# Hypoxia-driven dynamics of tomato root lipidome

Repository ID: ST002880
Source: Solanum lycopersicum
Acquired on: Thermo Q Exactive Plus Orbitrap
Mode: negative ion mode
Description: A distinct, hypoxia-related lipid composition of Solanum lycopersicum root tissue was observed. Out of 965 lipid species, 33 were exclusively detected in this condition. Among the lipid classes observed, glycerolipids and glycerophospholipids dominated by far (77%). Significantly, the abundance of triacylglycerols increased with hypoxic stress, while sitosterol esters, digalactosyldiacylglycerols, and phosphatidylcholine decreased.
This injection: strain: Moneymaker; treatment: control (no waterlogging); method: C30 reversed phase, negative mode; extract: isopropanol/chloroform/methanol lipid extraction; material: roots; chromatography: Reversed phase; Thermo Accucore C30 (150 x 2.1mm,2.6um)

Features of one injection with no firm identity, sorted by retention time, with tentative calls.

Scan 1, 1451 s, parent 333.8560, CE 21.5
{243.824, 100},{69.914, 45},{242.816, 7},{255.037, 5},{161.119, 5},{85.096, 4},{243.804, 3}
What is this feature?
Likely inorganic or metal-containing ion. This scan alone may not settle the call. Confidence 0.78.

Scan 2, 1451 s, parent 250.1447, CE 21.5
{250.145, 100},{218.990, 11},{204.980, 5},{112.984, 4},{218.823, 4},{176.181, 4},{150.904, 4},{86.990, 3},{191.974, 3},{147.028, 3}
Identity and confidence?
Likely inorganic or metal-containing ion. This scan alone may not settle the call. Confidence 0.78.

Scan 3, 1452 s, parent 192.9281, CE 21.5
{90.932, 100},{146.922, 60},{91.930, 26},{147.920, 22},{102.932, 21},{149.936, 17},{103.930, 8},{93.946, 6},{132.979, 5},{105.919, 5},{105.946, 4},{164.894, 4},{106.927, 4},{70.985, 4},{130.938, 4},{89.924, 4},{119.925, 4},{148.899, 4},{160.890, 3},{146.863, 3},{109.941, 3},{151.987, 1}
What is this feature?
Likely inorganic or metal-containing ion. Confidence 0.80.

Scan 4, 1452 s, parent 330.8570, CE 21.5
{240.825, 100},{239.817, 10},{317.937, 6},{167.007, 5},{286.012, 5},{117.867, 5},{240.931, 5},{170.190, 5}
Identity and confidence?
Likely inorganic or metal-containing ion. This scan alone may not settle the call. Confidence 0.78.

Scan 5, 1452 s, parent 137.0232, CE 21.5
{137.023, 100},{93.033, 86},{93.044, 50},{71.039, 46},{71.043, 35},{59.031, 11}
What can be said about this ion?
Likely inorganic or metal-containing ion. This scan alone may not settle the call. Confidence 0.78. The spectrum may be mixed.

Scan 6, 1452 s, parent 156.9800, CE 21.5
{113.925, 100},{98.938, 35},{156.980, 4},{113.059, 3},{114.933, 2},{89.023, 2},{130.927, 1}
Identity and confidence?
Likely inorganic or metal-containing ion. Confidence 0.80.

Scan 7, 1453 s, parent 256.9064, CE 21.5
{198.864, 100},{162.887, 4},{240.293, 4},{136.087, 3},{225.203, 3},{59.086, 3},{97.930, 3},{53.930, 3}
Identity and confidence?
Likely inorganic or metal-containing ion. This scan alone may not settle the call. Confidence 0.78.

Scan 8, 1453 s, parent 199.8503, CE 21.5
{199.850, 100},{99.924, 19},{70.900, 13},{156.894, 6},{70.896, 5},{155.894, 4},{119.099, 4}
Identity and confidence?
Likely inorganic or metal-containing ion. Confidence 0.80.

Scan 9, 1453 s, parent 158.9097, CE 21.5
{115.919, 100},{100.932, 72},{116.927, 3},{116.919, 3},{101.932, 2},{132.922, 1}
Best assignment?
Likely inorganic or metal-containing ion. Confidence 0.80. The spectrum may be mixed.

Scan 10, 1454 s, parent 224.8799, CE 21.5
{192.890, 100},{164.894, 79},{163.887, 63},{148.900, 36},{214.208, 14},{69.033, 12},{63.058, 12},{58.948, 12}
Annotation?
Likely inorganic or metal-containing ion. Confidence 0.80.

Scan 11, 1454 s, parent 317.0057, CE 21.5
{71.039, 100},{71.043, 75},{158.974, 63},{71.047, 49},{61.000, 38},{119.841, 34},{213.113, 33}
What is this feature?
Likely inorganic or metal-containing ion. This scan alone may not settle the call. Confidence 0.78.

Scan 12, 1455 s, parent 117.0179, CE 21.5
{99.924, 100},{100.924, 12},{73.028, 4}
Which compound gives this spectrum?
Likely inorganic or metal-containing ion. This scan alone may not settle the call. Confidence 0.78. The spectrum may be mixed.

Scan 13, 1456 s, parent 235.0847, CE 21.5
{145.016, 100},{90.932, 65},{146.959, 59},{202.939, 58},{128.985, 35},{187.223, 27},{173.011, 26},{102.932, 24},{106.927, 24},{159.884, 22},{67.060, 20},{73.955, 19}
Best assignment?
Likely inorganic or metal-containing ion. This scan alone may not settle the call. Confidence 0.78.

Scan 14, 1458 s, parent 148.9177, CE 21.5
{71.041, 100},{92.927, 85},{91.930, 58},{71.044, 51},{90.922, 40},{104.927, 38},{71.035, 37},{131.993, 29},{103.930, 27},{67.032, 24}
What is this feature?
Likely inorganic or metal-containing ion. Confidence 0.80.

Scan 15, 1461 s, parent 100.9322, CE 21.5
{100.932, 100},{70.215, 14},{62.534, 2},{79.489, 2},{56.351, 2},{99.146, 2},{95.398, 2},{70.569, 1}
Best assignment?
Likely inorganic or metal-containing ion. This scan alone may not settle the call. Confidence 0.77.
